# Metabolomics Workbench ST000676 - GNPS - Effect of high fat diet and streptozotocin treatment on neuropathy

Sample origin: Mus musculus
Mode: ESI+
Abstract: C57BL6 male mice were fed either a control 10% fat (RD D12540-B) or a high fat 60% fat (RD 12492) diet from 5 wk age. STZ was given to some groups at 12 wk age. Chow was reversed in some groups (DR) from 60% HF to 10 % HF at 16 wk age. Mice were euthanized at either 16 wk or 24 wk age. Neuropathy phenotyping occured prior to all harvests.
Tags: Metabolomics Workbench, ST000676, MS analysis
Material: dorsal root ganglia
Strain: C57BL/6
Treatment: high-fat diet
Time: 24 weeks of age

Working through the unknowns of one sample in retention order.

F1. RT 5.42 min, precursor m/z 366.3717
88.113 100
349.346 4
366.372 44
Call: The ion is C24H48NO+. This scan alone may not settle the call.

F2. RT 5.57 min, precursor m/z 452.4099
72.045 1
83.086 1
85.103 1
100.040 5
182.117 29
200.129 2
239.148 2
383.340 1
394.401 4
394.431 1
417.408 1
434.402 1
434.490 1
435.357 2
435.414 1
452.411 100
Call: Tentative formulas, best first: C28H54NO3+ (41% of fragment height). Top candidate: [M+H]+ of C28H53NO3. Under C28H54NO3+: assigned ions: 182.117 C10H16NO2+, 100.040 C4H6NO2+.

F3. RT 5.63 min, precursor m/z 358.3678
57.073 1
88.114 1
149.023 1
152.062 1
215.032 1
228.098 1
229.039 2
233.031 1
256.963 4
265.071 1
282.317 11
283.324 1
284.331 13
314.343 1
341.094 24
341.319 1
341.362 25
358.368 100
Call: Ion formula probably C22H48NO2+. This scan alone may not settle the call.

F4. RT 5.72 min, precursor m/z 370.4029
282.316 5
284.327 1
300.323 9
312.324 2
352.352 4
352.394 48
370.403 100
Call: C24H52NO+; most likely C24H51NO as [M+H]+. No structure assigned. This scan alone may not settle the call. (p = 0.78).
Peak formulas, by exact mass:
- m/z 282.316 C19H40N+ (loss of C5H12O)
- m/z 352.394 C24H50N+ (loss of H2O)
- m/z 370.403 C24H52NO+ precursor

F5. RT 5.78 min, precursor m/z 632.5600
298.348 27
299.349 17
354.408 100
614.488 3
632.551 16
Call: Tentative formulas, best first: C40H74NO4+ (70% of fragment height). Under C40H74NO4+: fragment formulas: 354.408 C24H52N+, 298.348 C20H44N+.

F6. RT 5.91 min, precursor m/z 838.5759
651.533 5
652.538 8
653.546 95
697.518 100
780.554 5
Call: Ion formula probably C50H81NO7P+. This ion alone may not settle the call. (p = 0.53)

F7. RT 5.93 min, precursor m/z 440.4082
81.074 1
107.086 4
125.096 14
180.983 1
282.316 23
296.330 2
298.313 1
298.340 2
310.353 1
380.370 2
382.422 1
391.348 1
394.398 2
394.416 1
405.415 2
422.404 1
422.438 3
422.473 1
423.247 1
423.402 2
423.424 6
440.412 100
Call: Tentative formulas, best first: C27H54NO3+ (41% of fragment height). Top candidate: [M+H]+ of C27H53NO3. Under C27H54NO3+: fragment formulas: 296.330 C20H42N+, 282.316 C19H40N+, 125.096 C8H13O+, 107.086 C8H11+.

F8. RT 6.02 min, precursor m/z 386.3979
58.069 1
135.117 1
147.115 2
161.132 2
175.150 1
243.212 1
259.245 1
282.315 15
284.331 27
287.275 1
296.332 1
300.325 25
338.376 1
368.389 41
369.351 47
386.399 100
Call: The ion is C24H52NO2+. (p = 0.99).
Peak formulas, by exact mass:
- m/z 282.315 C19H40N+ (loss of C5H12O2)
- m/z 284.331 C19H42N+ (loss of C5H10O2)
- m/z 300.325 C19H42NO+ (loss of C5H10O)
- m/z 368.389 C24H50NO+ (loss of H2O)
- m/z 386.399 C24H52NO2+ precursor

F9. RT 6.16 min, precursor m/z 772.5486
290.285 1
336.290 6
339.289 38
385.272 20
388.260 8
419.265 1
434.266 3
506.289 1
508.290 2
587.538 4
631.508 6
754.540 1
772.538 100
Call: Tentatively the lipid PS O-36:3 (C42H78NO9P, [M+H]+). (p = 0.57).
Peak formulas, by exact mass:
- m/z 336.290 C21H38NO2+
- m/z 339.289 C21H39O3+
- m/z 388.260 C20H39NO4P+
- m/z 434.266 C21H41NO6P+
- m/z 587.538 C39H71O3+ (loss of C3H8NO6P)
- m/z 772.538 C42H79NO9P+ precursor

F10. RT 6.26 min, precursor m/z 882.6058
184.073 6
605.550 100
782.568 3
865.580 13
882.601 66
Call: C45H89NO13P+; most likely C45H85O13P as [M+NH4]+. No structure assigned. This scan alone may not settle the call. (p = 0.84).
Peak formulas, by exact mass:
- m/z 184.073 C5H15NO4P+
- m/z 605.550 C39H73O4+
- m/z 865.580 C45H86O13P+ (loss of NH3)
- m/z 882.601 C45H89NO13P+ precursor

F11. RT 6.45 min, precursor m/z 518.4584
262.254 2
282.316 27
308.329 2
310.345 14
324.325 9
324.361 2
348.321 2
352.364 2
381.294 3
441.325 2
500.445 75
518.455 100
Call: Tentative formulas, best first: C33H60NO3+ (72% of fragment height). Top candidate: [M+H]+ of C33H59NO3. Under C33H60NO3+: fragment formulas: 500.445 C33H58NO2+, 324.325 C21H42NO+, 310.345 C21H44N+, 282.316 C19H40N+.

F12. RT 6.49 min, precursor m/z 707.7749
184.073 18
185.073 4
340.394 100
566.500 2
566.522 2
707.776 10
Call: Tentative formulas, best first: C47H99N2O+ (49% of fragment height).

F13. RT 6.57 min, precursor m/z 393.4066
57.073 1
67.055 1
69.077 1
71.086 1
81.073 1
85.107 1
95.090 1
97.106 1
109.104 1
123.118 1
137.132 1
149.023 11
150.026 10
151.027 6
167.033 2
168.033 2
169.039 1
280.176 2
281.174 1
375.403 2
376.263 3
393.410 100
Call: Fragments with one fitting formula: 137.132 C10H17+, 71.086 C5H11+.

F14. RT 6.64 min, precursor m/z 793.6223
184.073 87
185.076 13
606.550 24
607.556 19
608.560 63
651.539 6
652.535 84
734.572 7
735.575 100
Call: Tentatively the lipid SM 41:5;O2 (C46H85N2O6P, [M+H]+). (p = 0.63).
Peak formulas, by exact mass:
- m/z 184.073 C5H15NO4P+
- m/z 651.539 C35H76N2O6P+ (loss of C11H10)
- m/z 735.575 C43H80N2O5P+ (loss of C3H6O)

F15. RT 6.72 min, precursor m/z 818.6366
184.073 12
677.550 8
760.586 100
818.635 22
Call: Ion formula probably C47H90NNaO6P+. This ion alone may not settle the call. Much of the strong signal is not assigned to this ion.

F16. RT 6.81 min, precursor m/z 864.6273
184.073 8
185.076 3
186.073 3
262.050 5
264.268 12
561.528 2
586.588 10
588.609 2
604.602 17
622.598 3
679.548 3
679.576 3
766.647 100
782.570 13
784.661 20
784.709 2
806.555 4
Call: The ion is C46H90NO11S+.

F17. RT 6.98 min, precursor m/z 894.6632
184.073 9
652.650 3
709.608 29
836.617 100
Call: Ion formula probably C49H93NNaO11+. This ion alone may not settle the call. (p = 0.66).
Peak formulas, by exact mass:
- m/z 709.608 C45H82NaO4+ (loss of C4H11NO7)
- m/z 836.617 C46H87NNaO10+ (loss of C3H6O)

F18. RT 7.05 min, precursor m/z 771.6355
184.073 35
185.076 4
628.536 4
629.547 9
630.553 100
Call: Ion formula probably C44H88N2O6P+.

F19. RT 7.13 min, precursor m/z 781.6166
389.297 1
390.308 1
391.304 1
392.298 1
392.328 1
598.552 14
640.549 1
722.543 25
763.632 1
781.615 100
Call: C43H87N2NaO6P+; most likely C43H87N2O6P as [M+Na]+. No structure assigned. (p = 0.89).
Peak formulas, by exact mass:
- m/z 722.543 C40H78NNaO6P+ (loss of C3H9N)
- m/z 781.615 C43H87N2NaO6P+ precursor

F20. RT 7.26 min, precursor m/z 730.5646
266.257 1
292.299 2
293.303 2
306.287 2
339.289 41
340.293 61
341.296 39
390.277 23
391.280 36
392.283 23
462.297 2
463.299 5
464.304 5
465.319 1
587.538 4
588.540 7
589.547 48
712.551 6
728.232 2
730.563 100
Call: The ion is C41H79NO7P+. What was isolated is the M+2 isotope of that ion. (p = 0.90)

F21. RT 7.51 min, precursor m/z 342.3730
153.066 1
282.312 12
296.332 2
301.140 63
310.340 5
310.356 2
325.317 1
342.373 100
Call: Ion formula probably C22H48NO+. This scan alone may not settle the call.

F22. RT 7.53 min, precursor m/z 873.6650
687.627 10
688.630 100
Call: Ion formula probably C46H95N2NaO9P+. This ion alone may not settle the call. (p = 0.68)
